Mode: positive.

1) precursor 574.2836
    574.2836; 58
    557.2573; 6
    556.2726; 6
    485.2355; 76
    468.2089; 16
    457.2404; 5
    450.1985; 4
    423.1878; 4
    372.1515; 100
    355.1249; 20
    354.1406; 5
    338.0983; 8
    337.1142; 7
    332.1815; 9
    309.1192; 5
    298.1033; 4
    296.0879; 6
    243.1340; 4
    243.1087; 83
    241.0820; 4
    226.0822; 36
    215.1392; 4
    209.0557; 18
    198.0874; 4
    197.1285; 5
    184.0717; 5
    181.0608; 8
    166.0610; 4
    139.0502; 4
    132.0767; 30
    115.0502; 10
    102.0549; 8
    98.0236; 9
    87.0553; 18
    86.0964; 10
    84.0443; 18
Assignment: Likely formula C23H39N7O10 ([M+H]+, ion C23H40N7O10+). This scan alone may not settle the call. Elutes at 154 s.

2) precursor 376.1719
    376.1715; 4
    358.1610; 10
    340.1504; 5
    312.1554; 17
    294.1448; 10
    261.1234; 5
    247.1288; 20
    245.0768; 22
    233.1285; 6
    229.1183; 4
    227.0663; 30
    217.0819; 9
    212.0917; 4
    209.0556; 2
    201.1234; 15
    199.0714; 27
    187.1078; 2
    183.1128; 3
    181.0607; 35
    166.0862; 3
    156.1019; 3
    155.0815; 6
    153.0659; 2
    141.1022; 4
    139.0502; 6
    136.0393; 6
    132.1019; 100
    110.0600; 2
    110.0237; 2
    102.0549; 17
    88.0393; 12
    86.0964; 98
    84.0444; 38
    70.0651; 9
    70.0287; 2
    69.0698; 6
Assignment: Peaks explained: 227.0663 C9H11N2O5+, 199.0714 C8H11N2O4+, 181.0607 C8H9N2O3+, 132.1019 C6H14NO2+, 86.0964 C5H12N+, 84.0444 C4H6NO+. [M+H]+ of C15H25N3O8; a weak lead is Glu-Asp-Ile, CCC(C)C(NC(=O)C(CC(=O)O)NC(=O)C(N)CCC(=O)O)C(=O)O or something close to it. Elutes at 156 s.
Ranked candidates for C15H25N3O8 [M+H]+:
28% Glu-Asp-Ile, CCC(C)C(NC(=O)C(CC(=O)O)NC(=O)C(N)CCC(=O)O)C(=O)O
5% Glu-Asp-Leu, CC(C)CC(NC(=O)C(CC(=O)O)NC(=O)C(N)CCC(=O)O)C(=O)O
67% something else

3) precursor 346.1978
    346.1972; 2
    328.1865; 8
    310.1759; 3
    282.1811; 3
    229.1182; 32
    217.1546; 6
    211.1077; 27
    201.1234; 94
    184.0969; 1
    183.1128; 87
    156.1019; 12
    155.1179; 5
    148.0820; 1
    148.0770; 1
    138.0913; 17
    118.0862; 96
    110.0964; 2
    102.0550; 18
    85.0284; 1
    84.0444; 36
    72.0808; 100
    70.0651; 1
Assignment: Assigned ions: 118.0862 C5H12NO2+, 72.0808 C4H10N+. [M+H]+ of C15H27N3O6; a weak lead is Glu-Val-Val, CC(C)C(NC(=O)C(NC(=O)C(N)CCC(=O)O)C(C)C)C(=O)O or something close to it. Likely class: Polypeptides. Elutes at 159 s.
Ranked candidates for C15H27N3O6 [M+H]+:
59% Glu-Val-Val, CC(C)C(NC(=O)C(NC(=O)C(N)CCC(=O)O)C(C)C)C(=O)O
41% something else

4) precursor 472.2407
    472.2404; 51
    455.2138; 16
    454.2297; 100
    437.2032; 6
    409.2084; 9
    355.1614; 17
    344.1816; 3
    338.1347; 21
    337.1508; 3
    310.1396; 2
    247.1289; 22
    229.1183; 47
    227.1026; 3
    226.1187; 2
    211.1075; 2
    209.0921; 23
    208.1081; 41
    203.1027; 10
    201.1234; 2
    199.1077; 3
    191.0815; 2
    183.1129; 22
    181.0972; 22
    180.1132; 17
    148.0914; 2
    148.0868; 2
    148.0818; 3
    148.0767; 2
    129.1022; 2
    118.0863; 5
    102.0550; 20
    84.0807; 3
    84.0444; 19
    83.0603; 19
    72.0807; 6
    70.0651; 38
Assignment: Fragments: 454.2297 C20H32N5O7+, 229.1183 C10H17N2O4+, 208.1081 C10H14N3O2+, 70.0651 C4H8N+. Likely formula C20H33N5O8 ([M+H]+, ion C20H34N5O8+). Elutes at 160 s.
Ranked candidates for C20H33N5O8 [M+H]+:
13% CC(C)C(NC(=O)C(CCC(=O)O)NC(=O)C1CCCN1C(=O)C(N)CCC(N)=O)C(=O)O (in silico)
3% CC(C)C(NC(=O)C(CCC(=O)O)NC(=O)C(CCC(N)=O)NC(=O)C1CCCN1)C(=O)O (in silico)
84% something else

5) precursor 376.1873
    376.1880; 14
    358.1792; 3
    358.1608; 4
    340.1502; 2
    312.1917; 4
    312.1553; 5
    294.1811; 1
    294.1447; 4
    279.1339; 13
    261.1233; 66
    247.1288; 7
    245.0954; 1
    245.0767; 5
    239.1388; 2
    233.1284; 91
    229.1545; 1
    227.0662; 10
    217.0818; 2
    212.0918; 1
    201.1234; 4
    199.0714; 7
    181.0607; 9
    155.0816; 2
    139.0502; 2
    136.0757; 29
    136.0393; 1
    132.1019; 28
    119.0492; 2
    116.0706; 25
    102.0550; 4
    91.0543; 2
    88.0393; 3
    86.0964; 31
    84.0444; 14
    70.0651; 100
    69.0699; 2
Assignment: Fragments: 261.1233 C14H17N2O3+, 233.1284 C13H17N2O2+, 86.0964 C5H12N+, 70.0651 C4H8N+. [M+H]+ of C19H25N3O5; a weak lead is Pro-Tyr-Pro, O=C(NC(Cc1ccc(O)cc1)C(=O)N1CCCC1C(=O)O)C1CCCN1 or something close to it. Elutes at 162 s.
Ranked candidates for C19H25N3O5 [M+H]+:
12% Pro-Tyr-Pro, O=C(NC(Cc1ccc(O)cc1)C(=O)N1CCCC1C(=O)O)C1CCCN1
88% something else

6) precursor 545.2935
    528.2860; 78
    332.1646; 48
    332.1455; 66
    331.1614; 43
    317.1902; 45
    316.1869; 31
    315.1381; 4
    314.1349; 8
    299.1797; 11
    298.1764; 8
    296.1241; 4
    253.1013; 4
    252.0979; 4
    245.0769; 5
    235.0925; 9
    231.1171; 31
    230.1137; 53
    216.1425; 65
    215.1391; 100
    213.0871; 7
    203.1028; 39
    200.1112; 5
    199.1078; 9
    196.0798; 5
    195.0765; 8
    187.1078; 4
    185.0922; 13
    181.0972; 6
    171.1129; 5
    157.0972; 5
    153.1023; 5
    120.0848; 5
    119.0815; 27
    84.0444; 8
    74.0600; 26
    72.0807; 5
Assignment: Main product ions: 332.1455 C13H22N3O7+, 331.1614 C13H23N4O6+, 231.1171 C18H15+, 230.1137 C9H16N3O4+, 215.1391 C10H19N2O3+, 203.1028 C8H15N2O4+. Likely formula C23H40N6O9 ([M+H]+, ion C23H41N6O9+). Elutes at 164 s.
Ranked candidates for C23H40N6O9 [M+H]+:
13% CC(C)C(NC(=O)C1CCCN1C(=O)C(NC(=O)C(CCC(N)=O)NC(=O)C(N)C(C)O)C(C)O)C(=O)O (in silico)
87% something else

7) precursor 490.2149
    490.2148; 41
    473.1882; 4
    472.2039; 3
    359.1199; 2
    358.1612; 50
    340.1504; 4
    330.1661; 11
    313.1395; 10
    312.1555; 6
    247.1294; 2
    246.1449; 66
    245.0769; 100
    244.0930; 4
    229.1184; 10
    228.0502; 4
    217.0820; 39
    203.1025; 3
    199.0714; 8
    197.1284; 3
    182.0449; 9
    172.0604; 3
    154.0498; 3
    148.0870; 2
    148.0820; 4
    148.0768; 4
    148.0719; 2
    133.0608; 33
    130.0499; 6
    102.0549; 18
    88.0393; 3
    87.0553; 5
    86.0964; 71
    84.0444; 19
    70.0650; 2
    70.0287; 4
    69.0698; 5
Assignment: Probably not a sample metabolite as such: magnesium adduct ion, MgC18H34N4O10+. Elutes at 169 s.

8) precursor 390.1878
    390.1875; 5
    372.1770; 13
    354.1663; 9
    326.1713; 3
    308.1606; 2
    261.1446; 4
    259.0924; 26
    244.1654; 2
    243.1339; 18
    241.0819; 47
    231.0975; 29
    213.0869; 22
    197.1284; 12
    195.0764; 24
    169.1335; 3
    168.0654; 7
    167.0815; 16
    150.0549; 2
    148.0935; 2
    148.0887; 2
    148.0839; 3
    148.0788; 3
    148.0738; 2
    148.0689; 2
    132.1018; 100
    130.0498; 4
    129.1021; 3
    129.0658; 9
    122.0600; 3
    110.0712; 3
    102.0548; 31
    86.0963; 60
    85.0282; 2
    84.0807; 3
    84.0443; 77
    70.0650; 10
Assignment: [M+H]+ of C16H27N3O8; a weak lead is Glu-Glu-Leu, CC(C)CC(NC(=O)C(CCC(=O)O)NC(=O)C(N)CCC(=O)O)C(=O)O or something close to it. Likely class: Polypeptides. Elutes at 171 s.
Ranked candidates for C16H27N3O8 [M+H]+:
34% Glu-Glu-Leu, CC(C)CC(NC(=O)C(CCC(=O)O)NC(=O)C(N)CCC(=O)O)C(=O)O
10% Glu-Glu-Ile, CCC(C)C(NC(=O)C(CCC(=O)O)NC(=O)C(N)CCC(=O)O)C(=O)O
56% something else

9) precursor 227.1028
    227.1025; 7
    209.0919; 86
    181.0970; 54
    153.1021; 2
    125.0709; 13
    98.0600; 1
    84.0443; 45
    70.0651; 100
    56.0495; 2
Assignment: Fragments: 209.0919 C10H13N2O3+, 181.0970 C9H13N2O2+, 84.0443 C4H6NO+, 70.0651 C4H8N+. [M+H]+ of C10H14N2O4; a weak lead is Cyclo(Pro-Glu), O=C(O)CCC1NC(=O)C2CCCN2C1=O or something close to it. Likely class: Carboxylic acids and derivatives. Elutes at 172 s.
Ranked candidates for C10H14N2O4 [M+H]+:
63% Cyclo(Pro-Glu), O=C(O)CCC1NC(=O)C2CCCN2C1=O
4% CC(C(=O)O)N1CC(=O)N2CCCC2C1=O
33% something else

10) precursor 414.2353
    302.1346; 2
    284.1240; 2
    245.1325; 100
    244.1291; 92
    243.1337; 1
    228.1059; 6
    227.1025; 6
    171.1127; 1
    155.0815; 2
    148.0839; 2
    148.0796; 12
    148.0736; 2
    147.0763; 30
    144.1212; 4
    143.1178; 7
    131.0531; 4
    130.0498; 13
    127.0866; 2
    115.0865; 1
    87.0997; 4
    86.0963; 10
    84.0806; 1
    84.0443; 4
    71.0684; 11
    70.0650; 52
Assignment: Peaks explained: 244.1291 C10H18N3O4+, 147.0763 C5H11N2O3+, 130.0498 C5H8NO3+, 70.0650 C4H8N+. Likely formula C18H31N5O6 ([M+H]+, ion C18H32N5O6+). Elutes at 174 s.
Ranked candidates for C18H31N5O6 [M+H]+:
6% CCC(C)C(NC(=O)CN)C(=O)N1CCCC1C(=O)NC(CCC(N)=O)C(=O)O (in silico)
4% CC(C)CC(NC(=O)CN)C(=O)N1CCCC1C(=O)NC(CCC(N)=O)C(=O)O (in silico)
90% something else

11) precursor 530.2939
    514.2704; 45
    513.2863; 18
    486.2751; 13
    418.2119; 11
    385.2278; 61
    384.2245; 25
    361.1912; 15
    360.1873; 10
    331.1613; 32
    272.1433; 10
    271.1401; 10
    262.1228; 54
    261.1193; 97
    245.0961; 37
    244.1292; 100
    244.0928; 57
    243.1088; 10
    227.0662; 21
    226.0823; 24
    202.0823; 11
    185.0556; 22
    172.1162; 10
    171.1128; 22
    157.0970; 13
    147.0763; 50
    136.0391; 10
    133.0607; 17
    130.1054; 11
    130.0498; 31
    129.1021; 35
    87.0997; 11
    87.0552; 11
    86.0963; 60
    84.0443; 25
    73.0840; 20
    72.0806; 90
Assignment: Fragment formulas: 261.1193 C9H17N4O5+, 244.1292 C10H18N3O4+. [M+H]+ of C22H39N7O8; a weak lead is CCC(C)C(N)C(=O)NCC(=O)NC(C(=O)NC(CC(N)=O)C(=O)NC(CCC(N)=O)C(=O)O)C(C)C or something close to it. Elutes at 179 s.

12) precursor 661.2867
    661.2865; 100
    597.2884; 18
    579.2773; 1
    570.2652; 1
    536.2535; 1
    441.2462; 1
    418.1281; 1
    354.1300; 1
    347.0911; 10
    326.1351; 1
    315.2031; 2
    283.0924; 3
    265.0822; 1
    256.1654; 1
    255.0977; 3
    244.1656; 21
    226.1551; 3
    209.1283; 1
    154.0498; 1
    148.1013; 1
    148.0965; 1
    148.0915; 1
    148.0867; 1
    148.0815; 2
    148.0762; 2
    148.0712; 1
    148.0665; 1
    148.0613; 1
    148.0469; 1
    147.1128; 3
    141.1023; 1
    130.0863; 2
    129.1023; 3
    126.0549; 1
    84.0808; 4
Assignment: Assigned ions: 597.2884 C26H41N6O10+, 244.1656 C11H22N3O3+, 226.1551 C11H20N3O2+, 147.1128 C6H15N2O2+, 129.1023 C6H13N2O+, 84.0808 C5H10N+. Likely formula C27H44N6O11S ([M+H]+, ion C27H45N6O11S+). Elutes at 179 s.

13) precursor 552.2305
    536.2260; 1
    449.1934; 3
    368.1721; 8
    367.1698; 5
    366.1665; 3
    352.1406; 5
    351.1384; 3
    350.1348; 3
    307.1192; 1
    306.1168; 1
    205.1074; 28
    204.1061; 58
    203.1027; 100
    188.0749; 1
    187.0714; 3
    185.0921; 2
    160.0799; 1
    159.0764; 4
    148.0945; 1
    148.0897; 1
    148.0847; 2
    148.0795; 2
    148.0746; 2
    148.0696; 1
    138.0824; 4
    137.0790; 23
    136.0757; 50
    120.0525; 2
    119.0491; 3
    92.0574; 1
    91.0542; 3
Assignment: Fragment formulas: 368.1721 C19H22N5O3+, 203.1027 C8H15N2O4+, 136.0757 C8H10NO+. [M+H]+ of C24H33N5O10; a weak lead is CC(NC(=O)C(N)CC(=O)O)C(=O)NC(Cc1ccc(O)cc1)C(=O)N1CCCC1C(=O)NC(CO)C(=O)O or something close to it. Elutes at 183 s.
Ranked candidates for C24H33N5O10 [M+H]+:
35% CC(NC(=O)C(N)CC(=O)O)C(=O)NC(Cc1ccc(O)cc1)C(=O)N1CCCC1C(=O)NC(CO)C(=O)O
65% something else

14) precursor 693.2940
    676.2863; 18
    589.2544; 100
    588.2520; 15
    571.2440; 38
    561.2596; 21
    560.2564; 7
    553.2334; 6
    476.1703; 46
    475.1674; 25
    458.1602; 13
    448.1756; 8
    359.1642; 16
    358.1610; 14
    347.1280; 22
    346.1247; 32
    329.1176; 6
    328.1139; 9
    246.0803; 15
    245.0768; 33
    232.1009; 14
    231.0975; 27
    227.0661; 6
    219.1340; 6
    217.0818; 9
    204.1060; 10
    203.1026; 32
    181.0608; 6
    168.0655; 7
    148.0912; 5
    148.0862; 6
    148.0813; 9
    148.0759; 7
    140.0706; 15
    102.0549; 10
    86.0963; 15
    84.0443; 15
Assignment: Likely formula C27H44N6O15 ([M+H]+, ion C27H45N6O15+). This scan alone may not settle the call. Elutes at 186 s.

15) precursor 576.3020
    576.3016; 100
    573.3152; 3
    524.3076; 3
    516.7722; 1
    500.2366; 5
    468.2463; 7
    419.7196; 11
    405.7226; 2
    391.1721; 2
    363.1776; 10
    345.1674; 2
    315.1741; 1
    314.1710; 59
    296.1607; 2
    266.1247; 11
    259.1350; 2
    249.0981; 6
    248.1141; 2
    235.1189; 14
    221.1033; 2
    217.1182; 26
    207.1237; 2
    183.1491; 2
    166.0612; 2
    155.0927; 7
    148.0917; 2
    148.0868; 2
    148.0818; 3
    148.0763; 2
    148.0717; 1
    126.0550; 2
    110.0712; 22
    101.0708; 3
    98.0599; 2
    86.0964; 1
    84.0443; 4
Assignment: Small ions: 155.0927 C6H11N4O+, 110.0712 C5H8N3+, 84.0443 C4H6NO+. Elutes at 187 s.

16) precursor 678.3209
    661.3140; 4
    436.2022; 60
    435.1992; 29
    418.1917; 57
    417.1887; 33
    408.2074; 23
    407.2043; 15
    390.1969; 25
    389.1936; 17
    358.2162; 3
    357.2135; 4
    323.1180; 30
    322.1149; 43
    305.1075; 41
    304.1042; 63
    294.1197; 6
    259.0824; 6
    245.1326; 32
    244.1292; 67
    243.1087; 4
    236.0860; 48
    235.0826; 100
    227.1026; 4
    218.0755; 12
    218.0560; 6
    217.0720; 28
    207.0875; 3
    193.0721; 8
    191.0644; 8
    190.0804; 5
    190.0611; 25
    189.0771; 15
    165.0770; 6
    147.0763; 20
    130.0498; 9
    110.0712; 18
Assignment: Assigned ions: 417.1887 C19H25N6O5+, 323.1180 C22H15N2O+, 305.1075 C22H13N2+, 304.1042 C13H14N5O4+, 244.1292 C10H18N3O4+, 235.0826 C10H11N4O3+. Likely formula C29H43N9O10 ([M+H]+, ion C29H44N9O10+). Elutes at 189 s.

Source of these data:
Species: Escherichia coli
MS platform: Orbitrap Fusion Lumos
Preparation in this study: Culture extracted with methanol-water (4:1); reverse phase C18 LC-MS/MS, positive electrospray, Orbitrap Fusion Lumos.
Extract: methanol-water (4:1)
Method: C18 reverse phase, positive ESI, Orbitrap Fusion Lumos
Material: bacterial culture
Treatment: untreated
Strain: BL21(DE3)
Genotype: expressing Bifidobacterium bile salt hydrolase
Bile acid set: conjugated (TG)
Study: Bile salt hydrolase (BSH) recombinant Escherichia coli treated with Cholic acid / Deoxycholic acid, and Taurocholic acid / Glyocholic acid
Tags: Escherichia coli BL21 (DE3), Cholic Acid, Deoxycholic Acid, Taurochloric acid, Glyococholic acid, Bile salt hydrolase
